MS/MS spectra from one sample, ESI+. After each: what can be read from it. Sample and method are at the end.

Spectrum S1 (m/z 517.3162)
153.055 <5> "C8H9O3+" / 181.050 <7> "C9H9O4+" / 209.118 <71> "C12H17O3+" / 237.113 <100> "C13H17O4+" / 293.175 <20> "C17H25O4+" / 461.254 <17> "C26H37O7+ loss of C4H8" / 517.316 <9> "precursor"
Assignment: Ion C30H45O7+, likely [M+H]+ of C30H44O7; structure open. tR 11.0 min.

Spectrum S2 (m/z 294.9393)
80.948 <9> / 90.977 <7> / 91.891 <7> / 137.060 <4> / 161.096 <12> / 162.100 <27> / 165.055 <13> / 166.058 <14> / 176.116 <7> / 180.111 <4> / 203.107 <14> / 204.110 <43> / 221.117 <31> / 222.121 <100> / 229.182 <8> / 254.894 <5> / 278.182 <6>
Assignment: Reads as inorganic or metal-containing ion. This scan alone may not settle the call. tR 13.0 min.

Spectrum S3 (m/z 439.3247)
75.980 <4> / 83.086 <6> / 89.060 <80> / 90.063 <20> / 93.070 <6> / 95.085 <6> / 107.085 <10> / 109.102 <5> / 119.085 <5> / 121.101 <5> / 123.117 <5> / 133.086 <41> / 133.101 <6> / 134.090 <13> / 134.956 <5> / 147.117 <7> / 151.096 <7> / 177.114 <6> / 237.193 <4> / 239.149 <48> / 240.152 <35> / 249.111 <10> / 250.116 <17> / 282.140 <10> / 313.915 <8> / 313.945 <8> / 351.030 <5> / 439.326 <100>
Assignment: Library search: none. No formula scored well. Fragments with one fitting formula: 147.117 C11H15+, 123.117 C9H15+, 119.085 C9H11+, 109.102 C8H13+, 107.085 C8H11+, 95.085 C7H11+, 93.070 C7H9+, 89.060 C4H9O2+, 83.086 C6H11+. Commonly read as 89.060 (polyethylene glycol unit), though other structures fit. tR 11.0 min.

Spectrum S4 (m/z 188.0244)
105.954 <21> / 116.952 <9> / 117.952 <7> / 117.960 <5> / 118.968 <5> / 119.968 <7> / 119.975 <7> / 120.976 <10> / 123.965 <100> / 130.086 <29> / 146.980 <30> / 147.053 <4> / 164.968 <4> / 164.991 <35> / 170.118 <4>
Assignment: Likely iron adduct ion: FeC5H12N2O2+. This scan alone may not settle the call. tR 13.0 min.

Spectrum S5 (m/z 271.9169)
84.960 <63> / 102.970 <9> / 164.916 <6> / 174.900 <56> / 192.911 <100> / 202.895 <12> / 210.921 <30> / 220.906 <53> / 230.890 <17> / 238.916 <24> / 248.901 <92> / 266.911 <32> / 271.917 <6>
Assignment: Reads as inorganic or metal-containing ion. tR 13.1 min.

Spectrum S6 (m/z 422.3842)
83.086 <6> "C6H11+" / 85.101 <18> "C6H13+" / 89.060 <100> / 107.070 <6> "C4H11O3+" / 133.086 <40> / 149.023 <7> / 151.097 <10> "C6H15O4+" / 177.113 <10> / 195.123 <46> "C8H19O5+" / 313.836 <5> / 313.890 <8> / 313.924 <8> / 387.323 <5> / 405.358 <28> "C23H49O5+ loss of NH3"
Assignment: Tentatively 2-[2-[2-(2-pentadecoxyethoxy)ethoxy]ethoxy]ethanol, CCCCCCCCCCCCCCCOCCOCCOCCOCCO or a related isomer (C23H48O5, [M+NH4]+). Class: Organooxygen compounds. tR 11.5 min.
Ranked candidates for C23H48O5 [M+NH4]+: 2-[2-[2-(2-pentadecoxyethoxy)ethoxy]ethoxy]ethanol, CCCCCCCCCCCCCCCOCCOCCOCCOCCO (50%); other (50%)

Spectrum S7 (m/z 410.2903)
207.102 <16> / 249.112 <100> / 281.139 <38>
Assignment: Ion formula probably C23H40NO5+. This scan alone may not settle the call. Much of the strong signal is not assigned to this ion. tR 11.0 min.

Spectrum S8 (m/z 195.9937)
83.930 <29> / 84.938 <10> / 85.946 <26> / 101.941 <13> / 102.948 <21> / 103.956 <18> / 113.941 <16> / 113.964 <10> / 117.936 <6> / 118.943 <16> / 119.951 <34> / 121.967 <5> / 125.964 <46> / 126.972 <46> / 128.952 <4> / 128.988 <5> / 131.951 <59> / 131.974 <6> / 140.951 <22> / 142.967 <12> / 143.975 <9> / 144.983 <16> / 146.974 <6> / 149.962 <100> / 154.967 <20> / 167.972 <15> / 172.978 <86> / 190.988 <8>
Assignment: Reads as inorganic or metal-containing ion. tR 13.0 min.

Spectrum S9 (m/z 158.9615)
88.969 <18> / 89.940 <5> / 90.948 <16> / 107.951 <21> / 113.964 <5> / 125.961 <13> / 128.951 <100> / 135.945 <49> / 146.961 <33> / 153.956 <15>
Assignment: Reads as inorganic or metal-containing ion. tR 13.7 min.

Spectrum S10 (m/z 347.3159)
85.101 <11> "C6H13+" / 89.060 <100> / 107.070 <5> "C4H11O3+" / 133.086 <18> / 151.096 <29> "C6H15O4+ loss of C14H28" / 300.768 <4> / 313.774 <5> / 313.817 <5> / 313.859 <5> / 313.923 <5>
Assignment: Likely 2-[2-(2-tetradecoxyethoxy)ethoxy]ethanol, CCCCCCCCCCCCCCOCCOCCOCCO or a close isomer (C20H42O4, [M+H]+). Class: Organooxygen compounds. tR 11.2 min.
Ranked candidates for C20H42O4 [M+H]+: 2-[2-(2-tetradecoxyethoxy)ethoxy]ethanol, CCCCCCCCCCCCCCOCCOCCOCCO (71%); other (29%)

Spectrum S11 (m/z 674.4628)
83.049 <9> "C5H7O+" / 101.060 <5> "C5H9O2+" / 107.049 <13> "C7H7O+ hydroxybenzyl" / 149.060 <10> "C9H9O2+" / 161.081 <5> "C7H13O4+" / 163.112 <25> "C11H15O+" / 219.175 <12> "C15H23O+" / 267.123 <100> "C14H19O5+" / 323.186 <86> "C18H27O5+" / 379.249 <4> "C22H35O5+" / 415.175 <37> / 433.186 <16> "C23H29O8+" / 471.238 <26> / 489.249 <12> "C27H37O8+ loss of C12H27N" / 527.301 <28> / 545.311 <5> "C31H45O8+ loss of C8H19N"
Assignment: Likely CC(C)(C)c1cc(CCC(=O)OCC(CO)(CO)COC(=O)CCc2cc(C(C)(C)C)c(O)c(C(C)(C)C)c2)cc(C(C)(C)C)c1O (C39H60O8, [M+NH4]+). Class: Benzene and substituted derivatives. tR 10.9 min.
Ranked candidates for C39H60O8 [M+NH4]+: CC(C)(C)c1cc(CCC(=O)OCC(CO)(CO)COC(=O)CCc2cc(C(C)(C)C)c(O)c(C(C)(C)C)c2)cc(C(C)(C)C)c1O (77%); other (23%)

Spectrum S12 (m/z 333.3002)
85.101 <28> "C6H13+" / 89.060 <100> / 107.070 <5> "C4H11O3+" / 133.086 <16> / 151.097 <27> "C6H15O4+ loss of C13H26"
Assignment: Tentatively 2-[2-(2-tridecoxyethoxy)ethoxy]ethanol, CCCCCCCCCCCCCOCCOCCOCCO or a related isomer (C19H40O4, [M+H]+). Class: Organooxygen compounds. tR 11.0 min.
Ranked candidates for C19H40O4 [M+H]+: 2-[2-(2-tridecoxyethoxy)ethoxy]ethanol, CCCCCCCCCCCCCOCCOCCOCCO (60%); 2-[2-[2-(11-methyldodecoxy)ethoxy]ethoxy]ethanol, CC(C)CCCCCCCCCCOCCOCCOCCO (4%); other (36%)

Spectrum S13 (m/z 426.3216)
79.054 <5> "C6H7+" / 81.070 <9> "C6H9+" / 91.893 <7> / 93.070 <8> "C7H9+" / 95.086 <8> "C7H11+" / 97.101 <12> "C7H13+" / 105.070 <6> "C8H9+" / 107.085 <10> "C8H11+" / 109.065 <6> "C7H9O+" / 109.102 <8> "C8H13+" / 125.096 <15> "C8H13O+" / 135.080 <5> "C9H11O+" / 135.117 <8> "C10H15+" / 153.128 <12> "C10H17O+" / 161.133 <8> "C12H17+" / 163.075 <15> "C10H11O2+" / 165.127 <6> "C11H17O+" / 175.112 <7> "C12H15O+" / 191.106 <15> "C12H15O2+" / 203.128 <19> "C10H19O4+" / 231.160 <22> "C12H23O4+ loss of C12H21NO" / 261.186 <41> / 289.218 <8> / 291.136 <5> / 317.211 <58> / 349.238 <100> "C21H33O4+ loss of C3H11NO"
Assignment: Ion formula probably C24H44NO5+. tR 10.9 min.

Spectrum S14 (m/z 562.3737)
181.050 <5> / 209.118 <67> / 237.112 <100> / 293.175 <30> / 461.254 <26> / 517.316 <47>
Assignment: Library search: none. Tentative formulas, best first: C32H52NO7+ (score 0.81, explains 98%). Assuming C32H52NO7+: fragment formulas: 517.316 C30H45O7+, 461.254 C26H37O7+, 293.175 C17H25O4+, 237.112 C13H17O4+, 209.118 C12H17O3+, 181.050 C9H9O4+. Neutral losses: C2H7N to 517.316. tR 11.0 min.

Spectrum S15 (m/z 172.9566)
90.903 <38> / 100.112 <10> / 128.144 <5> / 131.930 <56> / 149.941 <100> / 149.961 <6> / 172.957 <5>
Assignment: Reads as inorganic or metal-containing ion. tR 13.1 min.

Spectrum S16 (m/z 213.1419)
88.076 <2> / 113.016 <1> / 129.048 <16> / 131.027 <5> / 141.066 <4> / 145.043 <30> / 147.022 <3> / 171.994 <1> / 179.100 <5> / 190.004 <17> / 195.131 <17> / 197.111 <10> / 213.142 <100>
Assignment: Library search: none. No formula scored well. Neutral losses: H2O to 195.131. tR 12.2 min.

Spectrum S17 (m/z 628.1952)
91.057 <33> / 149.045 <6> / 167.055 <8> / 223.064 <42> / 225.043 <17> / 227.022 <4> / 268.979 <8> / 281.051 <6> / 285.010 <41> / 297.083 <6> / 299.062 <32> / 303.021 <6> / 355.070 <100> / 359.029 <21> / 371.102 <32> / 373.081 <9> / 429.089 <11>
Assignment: Reads as siloxane background ion. tR 11.4 min.

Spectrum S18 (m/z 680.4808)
327.078 <10> "C18H16O4P+" / 383.141 <25> "C22H24O4P+" / 439.204 <44> "C26H32O4P+" / 495.267 <100> "C30H40O4P+ loss of C12H27N" / 551.328 <47> "C34H48O4P+ loss of C8H19N" / 607.391 <46> "C38H56O4P+ loss of C4H11N" / 663.454 <28> "C42H64O4P+ loss of NH3"
Assignment: Likely Tris(2,4-di-tert-butylphenyl)phosphate, CC(C)(C)c1ccc(OP(=O)(Oc2ccc(C(C)(C)C)cc2C(C)(C)C)Oc2ccc(C(C)(C)C)cc2C(C)(C)C)c(C(C)(C)C)c1 (C42H63O4P, [M+NH4]+). Class: Organic phosphoric acids and derivatives. tR 13.0 min.
Ranked candidates for C42H63O4P [M+NH4]+: Tris(2,4-di-tert-butylphenyl)phosphate, CC(C)(C)c1ccc(OP(=O)(Oc2ccc(C(C)(C)C)cc2C(C)(C)C)Oc2ccc(C(C)(C)C)cc2C(C)(C)C)c(C(C)(C)C)c1 (84%); other (16%)

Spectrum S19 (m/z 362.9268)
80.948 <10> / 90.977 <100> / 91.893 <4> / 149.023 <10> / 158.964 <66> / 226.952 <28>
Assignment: Likely salt cluster ion: C5H5O10Na6+. tR 13.0 min.

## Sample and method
Source given for the study: Ocean Environmental Samples
Acquired on: Q Exactive
Method: Q Exactive LC-MS
Dataset: 220420 PlumesBlooms EnvMetabOrbi
MassIVE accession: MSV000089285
